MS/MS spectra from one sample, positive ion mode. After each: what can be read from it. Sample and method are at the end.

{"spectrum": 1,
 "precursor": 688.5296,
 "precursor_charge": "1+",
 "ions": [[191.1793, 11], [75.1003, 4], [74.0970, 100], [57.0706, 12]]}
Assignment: Ranked ion formulas (unconfirmed): C45H70NO4+ (80% of fragment height). If C45H70NO4+: peaks explained: 191.1793 C14H23+, 57.0706 C4H9+. Observed at 11.3 min.

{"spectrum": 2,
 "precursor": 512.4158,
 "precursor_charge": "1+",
 "ions": [[327.2004, 6], [234.2218, 17, "C16H28N+"], [217.1960, 12, "C16H25+"], [191.1797, 25, "C14H23+"], [177.1122, 9, "C8H17O4+"], [149.1320, 5, "C11H17+"], [135.1168, 5], [133.0859, 43], [123.1168, 4], [121.1013, 8], [109.1013, 10, "C8H13+"], [107.0858, 6, "C8H11+"], [95.0863, 11, "C7H11+"], [89.0602, 73, "C4H9O2+"], [81.0703, 6, "C6H9+"], [74.0970, 100], [69.0706, 6, "C5H9+"], [57.0705, 14, "C4H9+"]]}
Assignment: Ion formula probably C26H58NO8+. Class: Organooxygen compounds. Estimated probability 0.89. Observed at 11.4 min.

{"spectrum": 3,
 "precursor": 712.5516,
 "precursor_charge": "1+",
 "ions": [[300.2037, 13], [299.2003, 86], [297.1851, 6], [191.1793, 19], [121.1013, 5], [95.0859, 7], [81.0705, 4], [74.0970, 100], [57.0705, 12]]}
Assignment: Ranked ion formulas (unconfirmed): C44H74NO6+ (72% of fragment height). If C44H74NO6+: peaks explained: 299.2003 C20H27O2+, 297.1851 C20H25O2+, 191.1793 C14H23+, 95.0859 C7H11+, 81.0705 C6H9+, 57.0705 C4H9+. Observed at 11.2 min.

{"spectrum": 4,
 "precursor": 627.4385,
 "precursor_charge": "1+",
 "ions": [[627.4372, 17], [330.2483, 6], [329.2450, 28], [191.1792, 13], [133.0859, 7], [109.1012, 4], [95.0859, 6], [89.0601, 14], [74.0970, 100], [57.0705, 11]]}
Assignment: Ion formula C40H60NaO4+; adduct and structure open. Another ion of the same compound would help confirm this. Much of the strong signal is not assigned to this ion. Observed at 11.4 min.

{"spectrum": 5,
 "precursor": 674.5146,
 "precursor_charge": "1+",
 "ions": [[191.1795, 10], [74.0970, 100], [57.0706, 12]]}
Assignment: Ranked ion formulas (unconfirmed): C44H68NO4+ (81% of fragment height). If C44H68NO4+: peaks explained: 191.1795 C14H23+, 74.0970 C4H12N+, 57.0706 C4H9+. Observed at 11.3 min.

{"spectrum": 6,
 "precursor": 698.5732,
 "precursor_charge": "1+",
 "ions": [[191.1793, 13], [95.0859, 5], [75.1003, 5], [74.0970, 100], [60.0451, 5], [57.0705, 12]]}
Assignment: Fragments with one fitting formula: 74.0970 C4H12N+. Ranked ion formulas (unconfirmed): C44H76NO5+ (70% of fragment height). Observed at 11.2 min.

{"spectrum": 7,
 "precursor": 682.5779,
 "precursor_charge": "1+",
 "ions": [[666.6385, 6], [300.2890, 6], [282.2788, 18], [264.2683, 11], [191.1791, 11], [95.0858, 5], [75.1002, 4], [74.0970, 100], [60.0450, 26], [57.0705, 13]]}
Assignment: Fragments with one fitting formula: 74.0970 C4H12N+. Ranked ion formulas (unconfirmed): C44H76NO4+ (60% of fragment height). Observed at 11.5 min.

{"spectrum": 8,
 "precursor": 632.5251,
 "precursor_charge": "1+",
 "ions": [[192.1825, 4], [191.1793, 25, "C14H23+"], [109.1016, 5, "C8H13+"], [95.0859, 7, "C7H11+"], [81.0704, 4, "C6H9+"], [75.1003, 4], [74.0970, 100, "C4H12N+"], [57.0705, 11, "C4H9+"]]}
Assignment: Ion formula probably C39H70NO5+. Another ion of the same compound would help confirm this. Estimated probability 0.84. Observed at 11.3 min.

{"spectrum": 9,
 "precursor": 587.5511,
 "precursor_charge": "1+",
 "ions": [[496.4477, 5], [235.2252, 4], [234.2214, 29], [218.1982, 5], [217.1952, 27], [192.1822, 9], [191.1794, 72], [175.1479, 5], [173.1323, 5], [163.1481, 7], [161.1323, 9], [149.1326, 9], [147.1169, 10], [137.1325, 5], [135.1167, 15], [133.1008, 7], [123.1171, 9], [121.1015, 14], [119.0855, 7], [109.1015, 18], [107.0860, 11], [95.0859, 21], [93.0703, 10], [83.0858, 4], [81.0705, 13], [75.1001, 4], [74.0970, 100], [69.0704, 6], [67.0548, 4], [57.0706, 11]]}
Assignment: Ranked ion formulas (unconfirmed): C38H71N2O2+ (85% of fragment height). If C38H71N2O2+: fragments: 234.2214 C16H28N+, 217.1952 C16H25+, 191.1794 C14H23+, 175.1479 C13H19+, 163.1481 C12H19+, 161.1323 C12H17+, 149.1326 C11H17+, 137.1325 C10H17+, 119.0855 C9H11+, 109.1015 C8H13+, 107.0860 C8H11+, 95.0859 C7H11+, 93.0703 C7H9+, 83.0858 C6H11+, 81.0705 C6H9+, 74.0970 C4H12N+, 69.0704 C5H9+, 67.0548 C5H7+, 57.0706 C4H9+. Observed at 11.4 min.

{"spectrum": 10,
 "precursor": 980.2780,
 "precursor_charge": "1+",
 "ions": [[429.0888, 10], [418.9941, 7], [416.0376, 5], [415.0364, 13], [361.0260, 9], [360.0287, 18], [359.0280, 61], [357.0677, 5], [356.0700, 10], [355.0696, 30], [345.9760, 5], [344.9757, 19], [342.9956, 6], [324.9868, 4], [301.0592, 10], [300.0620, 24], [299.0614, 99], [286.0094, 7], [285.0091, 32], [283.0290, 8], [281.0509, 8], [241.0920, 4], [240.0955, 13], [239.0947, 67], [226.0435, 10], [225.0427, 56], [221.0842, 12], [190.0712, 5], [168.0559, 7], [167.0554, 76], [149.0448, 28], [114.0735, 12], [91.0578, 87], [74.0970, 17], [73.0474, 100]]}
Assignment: Reads as siloxane background ion. Estimated probability 0.95. Observed at 11.5 min.

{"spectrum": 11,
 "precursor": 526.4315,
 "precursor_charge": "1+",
 "ions": [[191.1794, 6, "C14H23+"], [177.1117, 10], [133.0860, 53], [90.0636, 5], [89.0602, 100], [74.0970, 31], [57.0705, 6, "C4H9+"]]}
Assignment: Ion formula probably C27H60NO8+. Estimated probability 0.62. Observed at 11.5 min.

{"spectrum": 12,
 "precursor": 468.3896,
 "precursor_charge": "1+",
 "ions": [[397.3514, 5], [395.3324, 5], [368.3493, 9], [311.2950, 6], [303.3288, 7], [283.1741, 13], [265.9630, 4], [216.8205, 23], [191.1788, 8, "C14H23+"], [177.1118, 12], [173.1326, 4], [147.1168, 6], [135.1164, 5], [133.0859, 51], [129.9877, 19], [123.1173, 5], [121.1012, 5], [119.0855, 5, "C9H11+"], [109.1012, 10, "C8H13+"], [107.0859, 5, "C8H11+"], [102.0914, 5], [97.1016, 4, "C7H13+"], [95.0857, 14, "C7H11+"], [93.0700, 5, "C7H9+"], [90.9770, 10], [90.0636, 7], [89.0602, 100], [87.0444, 5, "C4H7O2+"], [85.1018, 6, "C6H13+"], [83.0860, 7, "C6H11+"], [81.0702, 10, "C6H9+"], [74.0970, 49], [71.0862, 7, "C5H11+"], [69.0703, 7, "C5H9+"], [67.0549, 5, "C5H7+"], [57.0706, 14, "C4H9+"]]}
Assignment: Ion formula probably C24H54NO7+. This spectrum alone may not be enough to confirm it. Estimated probability 0.81. Observed at 11.3 min.

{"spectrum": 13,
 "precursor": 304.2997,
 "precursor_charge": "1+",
 "ions": [[304.2993, 100, "C21H38N+ precursor"], [192.1829, 2], [191.1792, 18, "C14H23+"], [135.1168, 3], [129.9878, 4], [123.1168, 2], [121.1010, 4], [109.1014, 3, "C8H13+"], [107.0855, 3, "C8H11+"], [95.0861, 5, "C7H11+"], [91.0546, 4, "C7H7+"], [81.0701, 3, "C6H9+"], [81.0531, 3], [80.0499, 49, "C5H6N+"], [71.0860, 4, "C5H11+"], [62.9822, 2], [57.0705, 8, "C4H9+"]]}
Assignment: [M]+ of C21H38N; probably Cetylpyridinium, CCCCCCCCCCCCCCCC[n+]1ccccc1 or a near isomer. Estimated probability 0.78. Observed at 11.4 min.
Possible structures for C21H38N [M]+ (probability): Cetylpyridinium, CCCCCCCCCCCCCCCC[n+]1ccccc1 (0.78); none of these (0.22)

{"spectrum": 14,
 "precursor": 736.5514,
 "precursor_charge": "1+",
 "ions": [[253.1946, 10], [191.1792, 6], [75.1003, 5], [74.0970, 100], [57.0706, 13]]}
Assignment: Fragments with one fitting formula: 74.0970 C4H12N+. Ranked ion formulas (unconfirmed): C46H74NO6+ (69% of fragment height). Observed at 11.4 min.

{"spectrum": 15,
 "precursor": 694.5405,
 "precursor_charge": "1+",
 "ions": [[191.1794, 23, "C14H23+"], [95.0860, 4, "C7H11+"], [74.0970, 100, "C4H12N+"], [57.0706, 13, "C4H9+"]]}
Assignment: Ion formula probably C44H72NO5+. Estimated probability 0.53. Observed at 11.3 min.

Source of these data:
Source given for the study: environmental samples
Acquired on: Q Exactive HF
Preparation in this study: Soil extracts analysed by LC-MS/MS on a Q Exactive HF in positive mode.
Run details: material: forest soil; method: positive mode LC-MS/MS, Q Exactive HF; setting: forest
Project: Tuebingen Forest Soil Meta-Metabolome
Repository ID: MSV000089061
